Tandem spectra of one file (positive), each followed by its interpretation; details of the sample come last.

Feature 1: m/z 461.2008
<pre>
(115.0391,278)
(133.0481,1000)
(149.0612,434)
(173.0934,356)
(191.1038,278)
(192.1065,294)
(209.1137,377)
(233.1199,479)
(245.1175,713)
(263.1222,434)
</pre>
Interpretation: The ion is C21H33O11+. A better scan would help confirm this. Some main peaks are unassigned, so the spectrum may be mixed. RT = 2.5 min

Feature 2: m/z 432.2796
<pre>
(133.0853,98) = C6H13O3+
(177.1121,178) = C8H17O4+
(211.1036,89)
(219.1028,101) = C13H15O3+
(249.0760,107)
(249.1293,138)
(413.2101,101)
(415.2557,1000) = C18H39O10+ loss of NH3
(416.2618,475)
(432.2811,1000) = C18H42NO10+ (precursor)
</pre>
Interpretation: Best ion formula, uncertain: C18H42NO10+. This ion alone may not settle the call. RT = 2.6 min

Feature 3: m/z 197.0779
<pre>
(109.0830,42)
(125.0940,126) = C6H14NaO+ loss of C2O3
(197.0777,1000) = C8H14NaO4+ (precursor)
</pre>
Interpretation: Best ion formula, uncertain: C8H14NaO4+. A better scan would help confirm this. RT = 2.6 min.
Possible structures for C8H14O4 [M+Na]+ (probability): 11% 1,4-dimethoxybut-2-en-1-yl acetate, COCC=CC(OC)OC(C)=O; 89% something else

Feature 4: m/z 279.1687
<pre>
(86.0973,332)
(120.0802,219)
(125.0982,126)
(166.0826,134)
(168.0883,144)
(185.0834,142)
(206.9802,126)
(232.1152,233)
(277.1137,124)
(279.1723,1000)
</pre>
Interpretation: The ion is C15H23N2O3+. A better scan would help confirm this. RT = 2.6 min

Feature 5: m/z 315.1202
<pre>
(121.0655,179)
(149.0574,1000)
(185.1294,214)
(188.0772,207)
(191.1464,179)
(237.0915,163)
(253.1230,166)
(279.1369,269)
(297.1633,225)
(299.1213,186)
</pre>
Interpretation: Best ion formula, uncertain: C18H19O5+. A better scan would help confirm this. Some main peaks are unassigned, so the spectrum may be mixed. RT = 2.6 min

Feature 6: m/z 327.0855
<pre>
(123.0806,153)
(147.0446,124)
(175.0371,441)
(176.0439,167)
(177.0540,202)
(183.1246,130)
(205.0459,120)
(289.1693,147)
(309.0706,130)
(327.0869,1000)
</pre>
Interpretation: Best ion formula, uncertain: C18H15O6+. RT = 2.6 min

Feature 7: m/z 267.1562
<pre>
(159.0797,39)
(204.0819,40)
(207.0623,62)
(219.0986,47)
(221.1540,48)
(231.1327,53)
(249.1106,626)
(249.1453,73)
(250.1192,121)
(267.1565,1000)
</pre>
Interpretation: The ion is C13H24NaO4+. RT = 2.6 min

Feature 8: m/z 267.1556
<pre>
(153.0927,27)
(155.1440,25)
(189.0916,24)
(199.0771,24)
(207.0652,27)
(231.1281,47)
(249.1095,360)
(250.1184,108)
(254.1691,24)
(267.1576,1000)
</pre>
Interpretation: The ion is C13H24NaO4+. A better scan would help confirm this. RT = 2.6 min

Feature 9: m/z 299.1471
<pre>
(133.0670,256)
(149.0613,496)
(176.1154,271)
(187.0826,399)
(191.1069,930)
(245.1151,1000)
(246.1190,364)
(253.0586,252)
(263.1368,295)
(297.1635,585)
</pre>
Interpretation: Best ion formula, uncertain: C15H23O6+. A better scan would help confirm this. Some main peaks are unassigned, so the spectrum may be mixed. RT = 2.6 min

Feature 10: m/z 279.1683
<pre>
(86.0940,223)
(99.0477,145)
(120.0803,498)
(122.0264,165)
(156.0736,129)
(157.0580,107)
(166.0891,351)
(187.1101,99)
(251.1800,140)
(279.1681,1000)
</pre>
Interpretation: The ion is C15H23N2O3+. A better scan would help confirm this. RT = 2.6 min

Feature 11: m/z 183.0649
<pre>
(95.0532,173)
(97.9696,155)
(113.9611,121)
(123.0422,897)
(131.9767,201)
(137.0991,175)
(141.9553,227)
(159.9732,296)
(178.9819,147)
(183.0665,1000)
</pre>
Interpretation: The ion is C9H11O4+. A better scan would help confirm this. Some main peaks are unassigned, so the spectrum may be mixed. RT = 2.6 min

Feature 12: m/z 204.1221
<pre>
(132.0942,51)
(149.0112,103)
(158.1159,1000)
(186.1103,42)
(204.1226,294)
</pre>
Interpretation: The ion is C9H18NO4+. A better scan would help confirm this. RT = 2.6 min

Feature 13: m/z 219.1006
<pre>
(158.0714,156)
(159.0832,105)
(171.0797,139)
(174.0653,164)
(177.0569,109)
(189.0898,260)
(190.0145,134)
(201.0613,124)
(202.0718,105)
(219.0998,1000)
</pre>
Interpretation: Best ion formula, uncertain: C13H15O3+. RT = 2.7 min

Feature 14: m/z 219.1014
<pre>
(159.0784,98)
(160.0570,115)
(161.0538,150)
(174.0673,248)
(189.0899,528) = C12H13O2+ loss of CH2O
(190.0974,43)
(201.0996,100)
(203.0967,183)
(204.0725,80)
(219.1021,1000) = C13H15O3+ (precursor)
</pre>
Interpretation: Best ion formula, uncertain: C13H15O3+. RT = 2.7 min.
Possible structures for C13H14O3 [M+H]+ (probability): 14% 5,6-dimethoxy-2-isopropenylbenzofuran, C=C(C)c1cc2cc(OC)c(OC)cc2o1; 6% 10-methoxy-8,9-dihydro-7H-cyclohepta[f][1,3]benzodioxole, COc1c2c(cc3c1OCO3)C=CCCC2; 4% 4,5-dimethoxytricyclo[6.2.1.02,7]undeca-2,4,6-trien-11-one, COc1cc2c(cc1OC)C1CCC2C1=O; 76% something else

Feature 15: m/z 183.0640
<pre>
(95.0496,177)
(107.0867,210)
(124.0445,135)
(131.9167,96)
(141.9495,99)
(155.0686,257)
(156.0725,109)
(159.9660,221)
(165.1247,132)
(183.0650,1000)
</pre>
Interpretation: The ion is C9H11O4+. A better scan would help confirm this. RT = 2.7 min

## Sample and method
Source: Homo sapiens
Mass spectrometer: maXis
Study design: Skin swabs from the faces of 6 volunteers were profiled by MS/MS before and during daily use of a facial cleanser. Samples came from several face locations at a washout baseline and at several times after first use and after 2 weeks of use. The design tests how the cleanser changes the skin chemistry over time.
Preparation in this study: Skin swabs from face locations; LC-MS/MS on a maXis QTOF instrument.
Time: day 1, 0 hours after first use
Treatment: Colgate facial cleanser
Material: facial skin swab
Data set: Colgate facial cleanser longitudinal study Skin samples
Keywords: Facial cleanser, skin, temporal
Repository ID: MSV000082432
